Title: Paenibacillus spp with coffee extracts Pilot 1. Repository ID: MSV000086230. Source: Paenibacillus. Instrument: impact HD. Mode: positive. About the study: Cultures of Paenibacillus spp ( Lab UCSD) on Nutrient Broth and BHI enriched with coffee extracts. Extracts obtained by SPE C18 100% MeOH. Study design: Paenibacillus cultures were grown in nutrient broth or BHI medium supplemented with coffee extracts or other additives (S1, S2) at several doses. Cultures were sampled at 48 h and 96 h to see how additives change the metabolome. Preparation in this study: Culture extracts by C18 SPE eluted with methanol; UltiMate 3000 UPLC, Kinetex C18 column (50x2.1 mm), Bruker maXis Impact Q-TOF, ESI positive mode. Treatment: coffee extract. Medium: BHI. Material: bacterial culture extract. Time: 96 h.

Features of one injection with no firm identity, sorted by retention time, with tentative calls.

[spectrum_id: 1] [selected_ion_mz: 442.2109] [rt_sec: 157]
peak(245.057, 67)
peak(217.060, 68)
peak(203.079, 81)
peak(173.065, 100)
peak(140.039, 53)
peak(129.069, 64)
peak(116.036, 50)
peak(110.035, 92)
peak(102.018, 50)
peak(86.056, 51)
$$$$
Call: By mass alone: 129.069 C10H9+, 110.035 C4H4N3O+.

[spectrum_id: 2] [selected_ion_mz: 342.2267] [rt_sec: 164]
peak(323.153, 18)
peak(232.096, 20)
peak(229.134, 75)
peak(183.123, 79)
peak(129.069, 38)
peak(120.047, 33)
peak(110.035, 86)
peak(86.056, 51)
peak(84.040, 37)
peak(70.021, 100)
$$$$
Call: By mass alone: 129.069 C10H9+, 110.035 C4H4N3O+.

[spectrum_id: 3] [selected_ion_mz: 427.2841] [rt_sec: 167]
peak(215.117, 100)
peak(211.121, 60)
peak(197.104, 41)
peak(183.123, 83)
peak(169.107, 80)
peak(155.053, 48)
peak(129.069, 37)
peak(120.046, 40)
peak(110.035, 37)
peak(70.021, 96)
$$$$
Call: Unassigned.

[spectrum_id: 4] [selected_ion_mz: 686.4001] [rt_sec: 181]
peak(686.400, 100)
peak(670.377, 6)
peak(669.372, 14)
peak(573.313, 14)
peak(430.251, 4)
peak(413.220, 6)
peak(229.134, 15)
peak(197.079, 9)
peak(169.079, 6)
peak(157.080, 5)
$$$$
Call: Losses from the precursor: NH3 to 669.372.

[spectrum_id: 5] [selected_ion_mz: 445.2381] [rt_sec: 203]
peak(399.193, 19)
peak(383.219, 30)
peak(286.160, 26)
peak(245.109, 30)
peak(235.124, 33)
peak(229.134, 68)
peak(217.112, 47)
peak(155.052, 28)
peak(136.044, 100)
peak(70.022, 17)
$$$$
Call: Likely magnesium adduct ion: MgC17H38N2O8Na+. Confidence 0.53.

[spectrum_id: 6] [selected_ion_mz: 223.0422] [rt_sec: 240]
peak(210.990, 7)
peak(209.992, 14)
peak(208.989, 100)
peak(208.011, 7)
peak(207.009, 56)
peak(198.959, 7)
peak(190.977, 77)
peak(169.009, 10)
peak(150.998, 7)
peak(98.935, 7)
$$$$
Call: Likely inorganic or metal-containing ion. This scan alone may not settle the call. Confidence 0.63.

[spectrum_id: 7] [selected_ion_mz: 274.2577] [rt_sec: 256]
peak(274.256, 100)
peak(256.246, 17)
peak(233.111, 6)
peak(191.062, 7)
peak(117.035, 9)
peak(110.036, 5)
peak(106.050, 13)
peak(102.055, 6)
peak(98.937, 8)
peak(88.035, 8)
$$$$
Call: Losses from the precursor: H2O to 256.246.

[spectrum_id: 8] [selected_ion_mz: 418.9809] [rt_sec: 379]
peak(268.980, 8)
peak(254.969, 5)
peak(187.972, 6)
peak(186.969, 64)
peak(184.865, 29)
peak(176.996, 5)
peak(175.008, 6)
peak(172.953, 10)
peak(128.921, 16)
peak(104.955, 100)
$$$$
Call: Likely inorganic or metal-containing ion. Confidence 0.80.

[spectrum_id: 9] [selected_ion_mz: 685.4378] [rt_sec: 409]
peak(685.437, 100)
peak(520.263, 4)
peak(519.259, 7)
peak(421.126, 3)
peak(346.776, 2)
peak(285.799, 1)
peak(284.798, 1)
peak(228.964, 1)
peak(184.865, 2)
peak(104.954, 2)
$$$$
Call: Tentative composition C42H63NaO4P+. This ion alone may not settle the call.

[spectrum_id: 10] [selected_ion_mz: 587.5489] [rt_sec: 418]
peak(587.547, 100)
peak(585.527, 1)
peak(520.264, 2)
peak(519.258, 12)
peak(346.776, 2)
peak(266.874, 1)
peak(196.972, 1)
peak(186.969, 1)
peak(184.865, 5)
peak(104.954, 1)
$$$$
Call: Likely inorganic or metal-containing ion. This scan alone may not settle the call. Confidence 0.77.

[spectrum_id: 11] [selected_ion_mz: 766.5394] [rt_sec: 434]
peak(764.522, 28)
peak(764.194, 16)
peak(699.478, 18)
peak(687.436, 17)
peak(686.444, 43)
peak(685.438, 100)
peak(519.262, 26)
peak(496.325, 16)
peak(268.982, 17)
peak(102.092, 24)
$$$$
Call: Tentative composition C43H77NO8P+. Much of the strong signal is not assigned to this ion.

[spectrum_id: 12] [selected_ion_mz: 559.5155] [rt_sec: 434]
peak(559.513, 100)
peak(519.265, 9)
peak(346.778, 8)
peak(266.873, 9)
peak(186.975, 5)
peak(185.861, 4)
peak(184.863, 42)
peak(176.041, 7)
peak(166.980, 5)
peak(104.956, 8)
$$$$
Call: Likely inorganic or metal-containing ion. Confidence 0.80.

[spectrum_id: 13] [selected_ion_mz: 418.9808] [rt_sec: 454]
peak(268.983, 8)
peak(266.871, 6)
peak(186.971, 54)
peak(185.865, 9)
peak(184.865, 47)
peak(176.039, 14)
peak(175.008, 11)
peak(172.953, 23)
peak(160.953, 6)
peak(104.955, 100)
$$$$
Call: Likely inorganic or metal-containing ion. Confidence 0.80.

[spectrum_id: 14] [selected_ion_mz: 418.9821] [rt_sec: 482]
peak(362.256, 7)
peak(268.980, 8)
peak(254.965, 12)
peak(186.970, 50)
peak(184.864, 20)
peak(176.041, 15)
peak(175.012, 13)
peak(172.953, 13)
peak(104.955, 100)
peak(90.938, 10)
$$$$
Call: Likely inorganic or metal-containing ion. Confidence 0.80.

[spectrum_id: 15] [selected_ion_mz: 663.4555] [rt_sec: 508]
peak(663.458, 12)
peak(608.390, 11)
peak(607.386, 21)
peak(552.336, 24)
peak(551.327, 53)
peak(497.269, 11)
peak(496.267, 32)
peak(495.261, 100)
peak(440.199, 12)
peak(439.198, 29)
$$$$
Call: Tentative composition C42H64O4P+. This spectrum alone may not be enough to confirm it.

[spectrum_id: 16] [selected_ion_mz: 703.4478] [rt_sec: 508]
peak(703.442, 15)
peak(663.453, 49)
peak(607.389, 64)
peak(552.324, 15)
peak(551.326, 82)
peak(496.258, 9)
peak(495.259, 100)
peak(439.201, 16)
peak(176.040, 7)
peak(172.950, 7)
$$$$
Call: Tentative composition C42H65NaO5P+. Confidence 0.87.

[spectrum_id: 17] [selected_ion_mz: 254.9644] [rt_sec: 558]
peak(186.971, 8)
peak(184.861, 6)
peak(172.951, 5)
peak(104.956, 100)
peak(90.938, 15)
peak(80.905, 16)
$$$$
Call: Likely inorganic or metal-containing ion. Confidence 0.80.

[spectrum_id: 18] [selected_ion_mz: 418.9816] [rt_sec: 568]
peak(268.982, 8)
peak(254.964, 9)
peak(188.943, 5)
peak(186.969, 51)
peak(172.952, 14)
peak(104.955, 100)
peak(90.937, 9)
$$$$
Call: Likely inorganic or metal-containing ion. Confidence 0.80.

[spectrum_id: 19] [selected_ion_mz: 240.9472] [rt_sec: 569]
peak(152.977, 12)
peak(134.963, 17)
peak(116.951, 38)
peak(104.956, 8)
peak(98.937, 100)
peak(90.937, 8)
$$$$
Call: Likely inorganic or metal-containing ion. Confidence 0.80.

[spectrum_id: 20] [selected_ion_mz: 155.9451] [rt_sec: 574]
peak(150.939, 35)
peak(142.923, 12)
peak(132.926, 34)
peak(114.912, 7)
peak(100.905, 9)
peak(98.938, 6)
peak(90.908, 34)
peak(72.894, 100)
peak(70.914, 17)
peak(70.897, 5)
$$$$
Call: Likely inorganic or metal-containing ion. Confidence 0.80.

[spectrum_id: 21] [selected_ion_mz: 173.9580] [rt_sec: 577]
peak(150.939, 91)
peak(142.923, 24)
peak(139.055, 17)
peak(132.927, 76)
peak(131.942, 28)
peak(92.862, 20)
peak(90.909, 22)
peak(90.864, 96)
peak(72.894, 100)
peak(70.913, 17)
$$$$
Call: Likely inorganic or metal-containing ion. Confidence 0.80.

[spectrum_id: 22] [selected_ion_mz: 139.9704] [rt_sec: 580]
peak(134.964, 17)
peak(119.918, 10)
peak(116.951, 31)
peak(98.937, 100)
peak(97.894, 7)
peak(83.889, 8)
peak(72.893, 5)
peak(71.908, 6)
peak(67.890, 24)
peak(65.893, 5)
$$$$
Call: Likely inorganic or metal-containing ion. Confidence 0.80.

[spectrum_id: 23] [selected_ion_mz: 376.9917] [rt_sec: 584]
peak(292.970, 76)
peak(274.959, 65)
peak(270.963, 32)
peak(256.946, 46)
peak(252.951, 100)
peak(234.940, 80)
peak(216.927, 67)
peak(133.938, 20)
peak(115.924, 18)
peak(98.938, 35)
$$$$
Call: Likely inorganic or metal-containing ion. Confidence 0.80.

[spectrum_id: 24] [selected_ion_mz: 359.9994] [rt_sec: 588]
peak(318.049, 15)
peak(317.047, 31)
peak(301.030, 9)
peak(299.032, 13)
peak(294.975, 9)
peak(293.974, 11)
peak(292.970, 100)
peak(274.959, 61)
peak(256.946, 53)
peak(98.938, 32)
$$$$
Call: Likely inorganic or metal-containing ion. Confidence 0.80.

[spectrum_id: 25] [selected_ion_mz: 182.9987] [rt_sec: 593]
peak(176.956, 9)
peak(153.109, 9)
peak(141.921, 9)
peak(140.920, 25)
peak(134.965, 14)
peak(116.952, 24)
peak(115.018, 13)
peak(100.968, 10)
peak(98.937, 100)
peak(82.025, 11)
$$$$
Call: Likely inorganic or metal-containing ion. Confidence 0.80.

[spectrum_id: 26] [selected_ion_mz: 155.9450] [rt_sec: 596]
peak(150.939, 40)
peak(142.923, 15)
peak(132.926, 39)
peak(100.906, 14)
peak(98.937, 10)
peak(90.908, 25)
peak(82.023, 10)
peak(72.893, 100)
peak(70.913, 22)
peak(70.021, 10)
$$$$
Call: Likely inorganic or metal-containing ion. Confidence 0.80.
